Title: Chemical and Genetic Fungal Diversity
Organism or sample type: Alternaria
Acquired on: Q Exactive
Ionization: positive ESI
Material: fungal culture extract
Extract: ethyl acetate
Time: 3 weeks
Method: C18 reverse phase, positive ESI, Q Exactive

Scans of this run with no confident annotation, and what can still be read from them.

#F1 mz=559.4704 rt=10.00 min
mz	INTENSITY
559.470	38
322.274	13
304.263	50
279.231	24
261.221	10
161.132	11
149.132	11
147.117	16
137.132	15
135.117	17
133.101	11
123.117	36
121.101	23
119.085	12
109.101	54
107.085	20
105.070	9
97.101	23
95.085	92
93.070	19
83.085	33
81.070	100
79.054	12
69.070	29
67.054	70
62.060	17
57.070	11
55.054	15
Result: Ion formula probably C36H63O4+. Confidence 0.82.
Fragment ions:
- 55.054 = C4H7+
- 57.070 = C4H9+
- 67.054 = C5H7+
- 69.070 = C5H9+
- 79.054 = C6H7+
- 81.070 = C6H9+
- 83.085 = C6H11+
- 93.070 = C7H9+
- 95.085 = C7H11+
- 97.101 = C7H13+
- 105.070 = C8H9+
- 107.085 = C8H11+
- 109.101 = C8H13+
- 119.085 = C9H11+
- 123.117 = C9H15+
- 133.101 = C10H13+
- 135.117 = C10H15+
- 137.132 = C10H17+
- 147.117 = C11H15+
- 149.132 = C11H17+
- 161.132 = C12H17+
- 261.221 = C18H29O+
- 279.231 = C18H31O2+
- 559.470 = precursor

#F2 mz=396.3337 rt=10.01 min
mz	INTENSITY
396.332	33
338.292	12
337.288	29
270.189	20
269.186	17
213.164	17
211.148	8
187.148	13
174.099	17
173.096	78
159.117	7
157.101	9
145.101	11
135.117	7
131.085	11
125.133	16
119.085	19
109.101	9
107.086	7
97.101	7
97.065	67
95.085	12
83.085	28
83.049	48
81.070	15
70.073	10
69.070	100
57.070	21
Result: Low-mass fragments fit 159.117 C12H15+, 157.101 C12H13+, 145.101 C11H13+, 135.117 C10H15+, 131.085 C10H11+, 125.133 C9H17+, 119.085 C9H11+, 109.101 C8H13+, 107.086 C8H11+, 97.101 C7H13+, 97.065 C6H9O+, 95.085 C7H11+, 83.085 C6H11+, 83.049 C5H7O+, 81.070 C6H9+, 69.070 C5H9+, 57.070 C4H9+.

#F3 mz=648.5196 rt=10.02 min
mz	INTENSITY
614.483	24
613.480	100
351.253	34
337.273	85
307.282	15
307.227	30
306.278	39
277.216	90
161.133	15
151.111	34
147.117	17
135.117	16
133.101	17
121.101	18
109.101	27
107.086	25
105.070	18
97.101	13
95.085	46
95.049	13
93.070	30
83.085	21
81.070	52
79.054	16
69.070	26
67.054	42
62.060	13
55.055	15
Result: Ion formula probably C39H70NO6+. Confidence 0.85.
Fragment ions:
- 55.055 = C4H7+
- 67.054 = C5H7+
- 69.070 = C5H9+
- 79.054 = C6H7+
- 81.070 = C6H9+
- 83.085 = C6H11+
- 93.070 = C7H9+
- 95.049 = C6H7O+
- 95.085 = C7H11+
- 97.101 = C7H13+
- 105.070 = C8H9+
- 107.086 = C8H11+
- 109.101 = C8H13+
- 133.101 = C10H13+
- 135.117 = C10H15+
- 147.117 = C11H15+
- 151.111 = C10H15O+
- 161.133 = C12H17+
- 277.216 = C18H29O2+
- 306.278 = C20H36NO+
- 307.227 = C19H31O3+
- 337.273 = C21H37O3+
- 351.253 = C21H35O4+
- 613.480 = C39H65O5+ loss of H2O + NH3

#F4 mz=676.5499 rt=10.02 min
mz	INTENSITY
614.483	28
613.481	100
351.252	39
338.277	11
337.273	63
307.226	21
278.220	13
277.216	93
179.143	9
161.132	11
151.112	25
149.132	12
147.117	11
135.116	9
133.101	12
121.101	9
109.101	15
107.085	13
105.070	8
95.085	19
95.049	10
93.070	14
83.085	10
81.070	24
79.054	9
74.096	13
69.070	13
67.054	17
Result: Tentative formulas, best first: C41H74NO6+, score 0.76. Assuming C41H74NO6+: peaks explained: 613.481 C39H65O5+, 351.252 C21H35O4+, 337.273 C21H37O3+, 307.226 C19H31O3+, 277.216 C18H29O2+, 179.143 C12H19O+, 161.132 C12H17+, 151.112 C10H15O+, 149.132 C11H17+, 147.117 C11H15+, 135.116 C10H15+, 133.101 C10H13+, 109.101 C8H13+, 107.085 C8H11+, 105.070 C8H9+, 95.085 C7H11+, 95.049 C6H7O+, 93.070 C7H9+, 83.085 C6H11+, 81.070 C6H9+, 79.054 C6H7+, 69.070 C5H9+, 67.054 C5H7+.

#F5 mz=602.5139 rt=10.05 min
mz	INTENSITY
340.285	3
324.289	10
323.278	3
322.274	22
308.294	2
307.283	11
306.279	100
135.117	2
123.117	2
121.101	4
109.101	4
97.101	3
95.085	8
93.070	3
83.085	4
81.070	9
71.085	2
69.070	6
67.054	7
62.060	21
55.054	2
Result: Ion formula probably C38H68NO4+. Confidence 0.85.
Fragment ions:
- 62.060 = C2H8NO+
- 67.054 = C5H7+
- 69.070 = C5H9+
- 81.070 = C6H9+
- 83.085 = C6H11+
- 95.085 = C7H11+
- 306.279 = C20H36NO+
- 322.274 = C20H36NO2+
- 324.289 = C20H38NO2+

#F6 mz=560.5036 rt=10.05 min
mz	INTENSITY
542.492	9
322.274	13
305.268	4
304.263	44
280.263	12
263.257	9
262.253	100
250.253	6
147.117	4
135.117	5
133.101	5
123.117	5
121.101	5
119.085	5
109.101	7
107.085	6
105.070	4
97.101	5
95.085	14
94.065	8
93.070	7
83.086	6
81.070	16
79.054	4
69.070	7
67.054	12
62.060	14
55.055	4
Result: Ion C36H66NO3+, likely [M+H-H2O]+ of C36H67NO4; structure open. Confidence 0.75.
Fragment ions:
- 55.055 = C4H7+
- 62.060 = C2H8NO+
- 67.054 = C5H7+
- 69.070 = C5H9+
- 81.070 = C6H9+
- 83.086 = C6H11+
- 93.070 = C7H9+
- 94.065 = C6H8N+
- 95.085 = C7H11+
- 97.101 = C7H13+
- 105.070 = C8H9+
- 107.085 = C8H11+
- 109.101 = C8H13+
- 119.085 = C9H11+
- 123.117 = C9H15+
- 133.101 = C10H13+
- 135.117 = C10H15+
- 250.253 = C17H32N+
- 262.253 = C18H32N+
- 280.263 = C18H34NO+
- 304.263 = C20H34NO+
- 322.274 = C20H36NO2+
- 542.492 = C36H64NO2+ loss of H2O

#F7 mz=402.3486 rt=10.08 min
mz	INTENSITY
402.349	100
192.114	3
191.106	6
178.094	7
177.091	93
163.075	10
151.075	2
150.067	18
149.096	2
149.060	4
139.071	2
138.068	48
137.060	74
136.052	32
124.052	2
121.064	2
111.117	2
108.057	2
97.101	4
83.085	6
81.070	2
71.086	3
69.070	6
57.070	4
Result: Tentative formulas, best first: C23H49NO2P+, score 0.09. Low-mass fragments fit 137.060 C8H9O2+, 83.085 C6H11+, 69.070 C5H9+.

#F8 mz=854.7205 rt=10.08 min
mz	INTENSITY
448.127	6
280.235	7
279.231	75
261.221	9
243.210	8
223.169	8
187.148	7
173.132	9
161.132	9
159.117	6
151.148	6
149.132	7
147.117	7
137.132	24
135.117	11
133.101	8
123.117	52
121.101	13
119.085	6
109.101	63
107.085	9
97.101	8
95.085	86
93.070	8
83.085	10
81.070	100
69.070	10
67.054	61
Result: Ion C54H96NO6+, likely [M+NH4]+ of C54H92O6; structure open. A better scan would help confirm this. Confidence 0.70.
Fragment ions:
- 67.054 = C5H7+
- 69.070 = C5H9+
- 81.070 = C6H9+
- 83.085 = C6H11+
- 93.070 = C7H9+
- 95.085 = C7H11+
- 97.101 = C7H13+
- 107.085 = C8H11+
- 109.101 = C8H13+
- 119.085 = C9H11+
- 123.117 = C9H15+
- 133.101 = C10H13+
- 135.117 = C10H15+
- 137.132 = C10H17+
- 147.117 = C11H15+
- 149.132 = C11H17+
- 151.148 = C11H19+
- 159.117 = C12H15+
- 161.132 = C12H17+
- 173.132 = C13H17+
- 187.148 = C14H19+
- 223.169 = C14H23O2+
- 243.210 = C18H27+
- 261.221 = C18H29O+
- 279.231 = C18H31O2+

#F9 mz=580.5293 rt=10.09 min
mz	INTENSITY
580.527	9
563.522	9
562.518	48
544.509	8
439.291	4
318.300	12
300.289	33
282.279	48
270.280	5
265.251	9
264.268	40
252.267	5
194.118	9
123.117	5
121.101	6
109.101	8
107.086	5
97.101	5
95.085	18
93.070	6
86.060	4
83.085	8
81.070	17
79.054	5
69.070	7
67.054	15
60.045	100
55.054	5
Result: A weak lead: Cer 36:2;O3, C36H69NO4, [M+H]+. Confidence 0.51.
Fragment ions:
- 55.054 = C4H7+
- 60.045 = C2H6NO+
- 67.054 = C5H7+
- 69.070 = C5H9+
- 79.054 = C6H7+
- 81.070 = C6H9+
- 83.085 = C6H11+
- 86.060 = C4H8NO+
- 93.070 = C7H9+
- 95.085 = C7H11+
- 97.101 = C7H13+
- 107.086 = C8H11+
- 109.101 = C8H13+
- 123.117 = C9H15+
- 194.118 = C11H16NO2+
- 264.268 = C18H34N+
- 282.279 = C18H36NO+
- 300.289 = C18H38NO2+
- 318.300 = C18H40NO3+
- 544.509 = C36H66NO2+ loss of 2 H2O
- 562.518 = C36H68NO3+ loss of H2O
- 580.527 = precursor

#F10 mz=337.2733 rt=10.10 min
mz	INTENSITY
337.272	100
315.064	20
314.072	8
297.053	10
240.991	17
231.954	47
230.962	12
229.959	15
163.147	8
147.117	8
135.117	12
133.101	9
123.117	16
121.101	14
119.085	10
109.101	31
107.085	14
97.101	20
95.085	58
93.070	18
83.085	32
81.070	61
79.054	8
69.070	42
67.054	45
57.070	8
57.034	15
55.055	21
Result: Probably MG 18:2, C21H38O4, as [M+H-H2O]+. Confidence 0.73.
Fragment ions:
- 55.055 = C4H7+
- 57.034 = C3H5O+
- 57.070 = C4H9+
- 67.054 = C5H7+
- 69.070 = C5H9+
- 79.054 = C6H7+
- 81.070 = C6H9+
- 83.085 = C6H11+
- 93.070 = C7H9+
- 95.085 = C7H11+
- 97.101 = C7H13+
- 107.085 = C8H11+
- 109.101 = C8H13+
- 119.085 = C9H11+
- 123.117 = C9H15+
- 133.101 = C10H13+
- 135.117 = C10H15+
- 147.117 = C11H15+
- 163.147 = C12H19+
- 337.272 = precursor

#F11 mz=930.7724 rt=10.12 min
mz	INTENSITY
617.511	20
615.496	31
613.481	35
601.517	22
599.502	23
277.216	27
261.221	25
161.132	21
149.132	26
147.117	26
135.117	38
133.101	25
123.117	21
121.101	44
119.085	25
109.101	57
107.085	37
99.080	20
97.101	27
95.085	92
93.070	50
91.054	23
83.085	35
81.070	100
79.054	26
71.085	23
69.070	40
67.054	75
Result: Ion C57H104NO8+, likely [M+NH4]+ of C57H100O8; structure open. Confidence 0.87.
Fragment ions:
- 67.054 = C5H7+
- 69.070 = C5H9+
- 71.085 = C5H11+
- 79.054 = C6H7+
- 81.070 = C6H9+
- 83.085 = C6H11+
- 91.054 = C7H7+
- 93.070 = C7H9+
- 95.085 = C7H11+
- 97.101 = C7H13+
- 99.080 = C6H11O+
- 107.085 = C8H11+
- 109.101 = C8H13+
- 119.085 = C9H11+
- 123.117 = C9H15+
- 133.101 = C10H13+
- 135.117 = C10H15+
- 147.117 = C11H15+
- 149.132 = C11H17+
- 161.132 = C12H17+
- 261.221 = C18H29O+
- 277.216 = C18H29O2+
- 599.502 = C39H67O4+
- 601.517 = C39H69O4+
- 613.481 = C39H65O5+
- 615.496 = C39H67O5+

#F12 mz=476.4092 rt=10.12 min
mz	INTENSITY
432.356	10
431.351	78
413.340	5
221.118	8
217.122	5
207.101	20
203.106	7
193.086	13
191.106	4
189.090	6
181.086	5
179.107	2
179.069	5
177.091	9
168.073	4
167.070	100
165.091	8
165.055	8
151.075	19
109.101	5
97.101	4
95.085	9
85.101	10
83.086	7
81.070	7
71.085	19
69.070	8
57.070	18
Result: Ion formula probably C30H54NO3+. This spectrum alone may not be enough to confirm it. Confidence 0.66.
Fragment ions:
- 57.070 = C4H9+
- 69.070 = C5H9+
- 71.085 = C5H11+
- 81.070 = C6H9+
- 83.086 = C6H11+
- 85.101 = C6H13+
- 95.085 = C7H11+
- 97.101 = C7H13+
- 109.101 = C8H13+
- 151.075 = C9H11O2+
- 165.055 = C9H9O3+
- 165.091 = C10H13O2+
- 167.070 = C9H11O3+
- 177.091 = C11H13O2+
- 179.069 = C10H11O3+
- 181.086 = C10H13O3+
- 189.090 = C12H13O2+
- 193.086 = C11H13O3+
- 203.106 = C13H15O2+
- 207.101 = C12H15O3+
- 217.122 = C14H17O2+
- 221.118 = C13H17O3+
- 431.351 = C28H47O3+ loss of C2H7N

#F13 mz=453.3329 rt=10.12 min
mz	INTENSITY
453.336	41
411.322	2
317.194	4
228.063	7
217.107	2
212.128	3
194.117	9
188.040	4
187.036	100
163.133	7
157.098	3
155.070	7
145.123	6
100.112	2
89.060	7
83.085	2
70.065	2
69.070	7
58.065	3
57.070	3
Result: Ion formula probably C28H46NaO3+. Confidence 0.51.
Chance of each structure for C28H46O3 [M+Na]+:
- Cc1cc(O)c(C=O)c2c1OC(C)(CCCC(C)CCCC(C)CCCC(C)C)CC2: 0.16
- Cc1c(O)cc2c(c1C=O)OC(C)(CCCC(C)CCCC(C)CCCC(C)C)CC2: 0.07
- CC(=CCC1=C(O)C(C)=C(C)C(=O)C1=O)CCCC(C)CCCC(C)CCCC(C)C: 0.07
- CC(=O)c1c(O)ccc2c1OC(C)(CCCC(C)CCCC(C)CCCC(C)C)CC2: 0.06
- CC(=O)c1ccc2c(c1O)CCC(C)(CCCC(C)CCCC(C)CCCC(C)C)O2: 0.04
- other: 0.60
Fragment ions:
- 69.070 = C5H9+
- 145.123 = C8H17O2+
- 155.070 = C8H11O3+
- 163.133 = C8H19O3+
- 187.036 = C9H8NaO3+
- 453.336 = precursor

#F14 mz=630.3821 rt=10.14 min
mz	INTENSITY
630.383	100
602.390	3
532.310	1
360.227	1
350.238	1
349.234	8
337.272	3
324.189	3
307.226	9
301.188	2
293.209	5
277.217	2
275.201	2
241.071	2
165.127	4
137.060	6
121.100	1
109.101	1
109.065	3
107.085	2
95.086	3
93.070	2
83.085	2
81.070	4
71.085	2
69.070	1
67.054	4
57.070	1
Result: Ion C31H53N5NaO7+, likely [M+Na]+ of C31H53N5O7; structure open. A better scan would help confirm this. Confidence 0.92.
Chance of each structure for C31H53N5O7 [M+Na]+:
- CCC(C)C1NC(=O)C2CCCN2C(=O)C(C(C)CC)OC(=O)CCNC(=O)C(C)N(C)C(=O)C(C(C)CC)N(C)C1=O: 0.09
- CCC(C)C1N=C(O)C2CCCN2C(=O)C(CC(C)C)OC(=O)CCN=C(O)C(C)N(C)C(=O)C(C(C)CC)N(C)C1=O: 0.08
- CCCC1OC(=O)CCNC(=O)C(C)N(C)C(=O)C(C(C)CC)N(C)C(=O)C(C(C)CC)NC(=O)C2C(C)CCN2C1=O (in silico): 0.04
- other: 0.79
Fragment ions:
- 57.070 = C4H9+
- 67.054 = C5H7+
- 69.070 = C5H9+
- 71.085 = C5H11+
- 81.070 = C6H9+
- 83.085 = C6H11+
- 93.070 = C7H9+
- 95.086 = C7H11+
- 107.085 = C8H11+
- 109.065 = C7H9O+
- 109.101 = C8H13+
- 137.060 = C8H9O2+
- 165.127 = C11H17O+
- 241.071 = C11H13O6+
- 275.201 = C18H27O2+
- 277.217 = C18H29O2+
- 301.188 = C16H26N2NaO2+
- 307.226 = C19H31O3+
- 324.189 = C14H27N3NaO4+
- 349.234 = C19H34NaO4+
- 532.310 = C25H43N5NaO6+ loss of C6H10O
- 630.383 = precursor

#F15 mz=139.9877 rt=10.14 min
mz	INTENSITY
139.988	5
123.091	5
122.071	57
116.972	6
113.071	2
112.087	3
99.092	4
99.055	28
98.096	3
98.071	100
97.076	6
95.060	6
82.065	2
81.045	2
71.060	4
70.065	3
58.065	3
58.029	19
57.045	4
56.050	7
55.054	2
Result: Not annotated.

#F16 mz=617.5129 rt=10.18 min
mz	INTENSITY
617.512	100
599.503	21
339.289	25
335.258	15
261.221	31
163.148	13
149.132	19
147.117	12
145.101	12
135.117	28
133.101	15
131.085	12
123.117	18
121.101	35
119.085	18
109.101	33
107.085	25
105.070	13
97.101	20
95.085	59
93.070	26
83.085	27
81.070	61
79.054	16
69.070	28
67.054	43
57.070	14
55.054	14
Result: Ion formula probably C39H69O5+. Confidence 0.70.
Fragment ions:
- 55.054 = C4H7+
- 57.070 = C4H9+
- 67.054 = C5H7+
- 69.070 = C5H9+
- 79.054 = C6H7+
- 81.070 = C6H9+
- 83.085 = C6H11+
- 93.070 = C7H9+
- 95.085 = C7H11+
- 97.101 = C7H13+
- 105.070 = C8H9+
- 107.085 = C8H11+
- 109.101 = C8H13+
- 119.085 = C9H11+
- 123.117 = C9H15+
- 131.085 = C10H11+
- 133.101 = C10H13+
- 135.117 = C10H15+
- 145.101 = C11H13+
- 147.117 = C11H15+
- 149.132 = C11H17+
- 163.148 = C12H19+
- 261.221 = C18H29O+
- 335.258 = C21H35O3+
- 339.289 = C21H39O3+
- 599.503 = C39H67O4+ loss of H2O
- 617.512 = precursor

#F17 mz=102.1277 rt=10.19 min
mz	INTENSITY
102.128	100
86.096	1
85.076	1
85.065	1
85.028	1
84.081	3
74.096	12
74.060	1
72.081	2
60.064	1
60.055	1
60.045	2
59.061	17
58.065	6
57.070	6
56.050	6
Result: Composition C6H16N+; not identified further.

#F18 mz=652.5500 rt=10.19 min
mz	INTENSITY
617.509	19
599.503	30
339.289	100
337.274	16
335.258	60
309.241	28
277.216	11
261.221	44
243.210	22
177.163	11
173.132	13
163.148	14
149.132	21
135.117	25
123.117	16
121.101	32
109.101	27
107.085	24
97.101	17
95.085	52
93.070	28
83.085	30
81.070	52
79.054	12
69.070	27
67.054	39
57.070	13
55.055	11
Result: Ion formula probably C39H74NO6+.
Fragment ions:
- 55.055 = C4H7+
- 57.070 = C4H9+
- 67.054 = C5H7+
- 69.070 = C5H9+
- 79.054 = C6H7+
- 81.070 = C6H9+
- 83.085 = C6H11+
- 93.070 = C7H9+
- 95.085 = C7H11+
- 97.101 = C7H13+
- 107.085 = C8H11+
- 109.101 = C8H13+
- 123.117 = C9H15+
- 135.117 = C10H15+
- 149.132 = C11H17+
- 163.148 = C12H19+
- 173.132 = C13H17+
- 177.163 = C13H21+
- 243.210 = C18H27+
- 261.221 = C18H29O+
- 277.216 = C18H29O2+
- 309.241 = C19H33O3+
- 335.258 = C21H35O3+
- 337.274 = C21H37O3+
- 339.289 = C21H39O3+
- 599.503 = C39H67O4+ loss of 2 H2O + NH3

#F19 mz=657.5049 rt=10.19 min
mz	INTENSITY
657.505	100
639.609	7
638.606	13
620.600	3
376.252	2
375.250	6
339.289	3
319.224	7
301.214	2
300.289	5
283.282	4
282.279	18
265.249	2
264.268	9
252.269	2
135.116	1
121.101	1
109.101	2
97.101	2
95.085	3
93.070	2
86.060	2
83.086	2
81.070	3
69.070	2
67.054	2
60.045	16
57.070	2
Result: Ion formula probably C39H70NaO6+.
